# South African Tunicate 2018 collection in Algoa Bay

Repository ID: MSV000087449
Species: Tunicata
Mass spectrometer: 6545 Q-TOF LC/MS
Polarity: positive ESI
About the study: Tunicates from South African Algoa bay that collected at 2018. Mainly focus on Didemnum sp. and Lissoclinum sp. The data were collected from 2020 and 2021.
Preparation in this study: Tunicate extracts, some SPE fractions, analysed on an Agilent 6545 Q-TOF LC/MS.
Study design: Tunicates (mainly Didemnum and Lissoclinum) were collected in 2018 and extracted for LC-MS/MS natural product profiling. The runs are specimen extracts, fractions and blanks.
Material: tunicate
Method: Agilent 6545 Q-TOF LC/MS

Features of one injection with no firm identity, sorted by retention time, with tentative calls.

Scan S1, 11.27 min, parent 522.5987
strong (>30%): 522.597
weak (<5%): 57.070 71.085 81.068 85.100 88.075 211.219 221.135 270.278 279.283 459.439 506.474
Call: Peaks explained: 85.100 C6H13+, 71.085 C5H11+, 57.070 C4H9+. The ion is C36H76N+.

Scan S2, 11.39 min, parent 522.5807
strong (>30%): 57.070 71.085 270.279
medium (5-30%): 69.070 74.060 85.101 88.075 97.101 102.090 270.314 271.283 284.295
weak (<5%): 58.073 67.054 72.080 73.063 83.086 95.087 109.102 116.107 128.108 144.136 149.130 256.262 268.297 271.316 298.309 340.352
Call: By mass alone: 88.075 C4H10NO+, 85.101 C6H13+, 71.085 C5H11+, 69.070 C5H9+, 57.070 C4H9+.

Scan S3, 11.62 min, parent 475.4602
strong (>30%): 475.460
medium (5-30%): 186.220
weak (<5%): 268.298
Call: Tentative composition C29H60N2NaO+. Another ion of the same compound would help confirm this. Confidence 0.87.

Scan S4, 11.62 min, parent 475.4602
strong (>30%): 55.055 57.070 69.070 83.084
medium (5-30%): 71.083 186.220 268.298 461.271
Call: Tentative composition C29H60N2NaO+. Another ion of the same compound would help confirm this. Confidence 0.85.

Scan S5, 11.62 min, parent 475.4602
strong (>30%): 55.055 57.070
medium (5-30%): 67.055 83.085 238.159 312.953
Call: Tentative composition C29H60N2NaO+. Another ion of the same compound would help confirm this.

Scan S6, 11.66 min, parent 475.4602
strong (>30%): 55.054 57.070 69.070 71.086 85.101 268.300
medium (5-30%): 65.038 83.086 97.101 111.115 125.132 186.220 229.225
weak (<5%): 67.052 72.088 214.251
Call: Tentative composition C29H60N2NaO+. Another ion of the same compound would help confirm this. Confidence 0.76.

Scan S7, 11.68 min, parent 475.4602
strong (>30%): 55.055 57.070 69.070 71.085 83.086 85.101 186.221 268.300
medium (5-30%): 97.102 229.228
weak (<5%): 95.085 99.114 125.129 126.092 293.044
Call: Tentative composition C29H60N2NaO+. Another ion of the same compound would help confirm this. Confidence 0.79.

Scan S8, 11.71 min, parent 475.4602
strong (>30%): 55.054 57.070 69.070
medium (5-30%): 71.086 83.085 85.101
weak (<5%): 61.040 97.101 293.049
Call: Tentative composition C29H60N2NaO+. Another ion of the same compound would help confirm this. Confidence 0.75.

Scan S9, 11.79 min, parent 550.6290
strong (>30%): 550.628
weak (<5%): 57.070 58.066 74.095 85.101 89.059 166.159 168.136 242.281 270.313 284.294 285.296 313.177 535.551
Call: Fragments: 270.313 C18H40N+, 85.101 C6H13+, 74.095 C4H12N+, 57.070 C4H9+. Tentative composition C38H80N+.

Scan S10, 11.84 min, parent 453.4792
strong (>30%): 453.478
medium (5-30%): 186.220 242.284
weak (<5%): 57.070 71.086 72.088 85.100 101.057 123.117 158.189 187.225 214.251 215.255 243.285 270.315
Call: Assigned ions: 186.220 C12H28N+, 71.086 C5H11+. The ion is C29H61N2O+. Confidence 1.00.

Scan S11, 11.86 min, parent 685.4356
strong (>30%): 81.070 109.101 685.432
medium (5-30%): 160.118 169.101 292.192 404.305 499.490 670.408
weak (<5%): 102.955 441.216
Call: [M+Na]+ of C42H63O4P, probably Tris(2,4-di-tert-butylphenyl)phosphate, CC(C)(C)c1ccc(OP(=O)(Oc2ccc(C(C)(C)C)cc2C(C)(C)C)Oc2ccc(C(C)(C)C)cc2C(C)(C)C)c(C(C)(C)C)c1. Another ion of the same compound would help confirm this. Confidence 0.74.

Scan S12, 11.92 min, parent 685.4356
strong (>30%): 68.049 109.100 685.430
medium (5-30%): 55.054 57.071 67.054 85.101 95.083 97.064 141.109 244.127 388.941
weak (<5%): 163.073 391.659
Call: [M+Na]+ of C42H63O4P, probably Tris(2,4-di-tert-butylphenyl)phosphate, CC(C)(C)c1ccc(OP(=O)(Oc2ccc(C(C)(C)C)cc2C(C)(C)C)Oc2ccc(C(C)(C)C)cc2C(C)(C)C)c(C(C)(C)C)c1. Likely class: Organic phosphoric acids and derivatives. Another ion of the same compound would help confirm this. Confidence 0.78.

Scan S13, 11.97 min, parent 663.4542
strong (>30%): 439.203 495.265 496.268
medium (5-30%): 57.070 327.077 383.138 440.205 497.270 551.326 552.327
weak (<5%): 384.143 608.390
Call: Fragment formulas: 551.326 C34H48O4P+, 495.265 C30H40O4P+, 439.203 C26H32O4P+, 383.138 C22H24O4P+, 327.077 C18H16O4P+, 57.070 C4H9+. [M+H]+ of C42H63O4P, probably Tris(2,4-di-tert-butylphenyl)phosphate, CC(C)(C)c1ccc(OP(=O)(Oc2ccc(C(C)(C)C)cc2C(C)(C)C)Oc2ccc(C(C)(C)C)cc2C(C)(C)C)c(C(C)(C)C)c1. Likely class: Organic phosphoric acids and derivatives. Confidence 0.82.
Ranked candidates for C42H63O4P [M+H]+: 0.82 Tris(2,4-di-tert-butylphenyl)phosphate, CC(C)(C)c1ccc(OP(=O)(Oc2ccc(C(C)(C)C)cc2C(C)(C)C)Oc2ccc(C(C)(C)C)cc2C(C)(C)C)c(C(C)(C)C)c1; 0.18 none of these

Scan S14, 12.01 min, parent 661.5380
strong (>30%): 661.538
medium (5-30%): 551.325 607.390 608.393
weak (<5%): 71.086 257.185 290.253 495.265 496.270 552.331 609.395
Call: Tentative composition C39H74NaO6+. A better scan would help confirm this.

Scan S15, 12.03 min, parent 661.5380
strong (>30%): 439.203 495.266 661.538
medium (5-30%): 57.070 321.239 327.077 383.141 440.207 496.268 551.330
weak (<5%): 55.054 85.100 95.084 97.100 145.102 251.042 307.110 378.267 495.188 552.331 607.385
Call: Assigned ions: 321.239 C18H34NaO3+, 57.070 C4H9+. Tentative composition C39H74NaO6+. Some main peaks are unassigned, so the spectrum may be mixed.
